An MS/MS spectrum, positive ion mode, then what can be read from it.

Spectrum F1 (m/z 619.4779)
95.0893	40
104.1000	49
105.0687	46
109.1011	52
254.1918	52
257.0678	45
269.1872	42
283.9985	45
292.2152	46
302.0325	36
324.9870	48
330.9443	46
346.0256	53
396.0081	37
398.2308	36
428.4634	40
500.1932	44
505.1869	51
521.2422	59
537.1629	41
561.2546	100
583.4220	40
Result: Tentative composition C33H68N2O6P+. This scan alone may not settle the call. Some main peaks are unassigned, so the spectrum may be mixed. RT 632 s.

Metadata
Species: Homo sapiens
Instrument: micrOTOF-Q II
Study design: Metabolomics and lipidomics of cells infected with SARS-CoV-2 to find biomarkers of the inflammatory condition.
Method: HPLC-MS, micrOTOF-Q II
Data set: Study on the metabolomics and lipidomics approach of cells infected by SARS-CoV-2 virus (Brazil)
Accession: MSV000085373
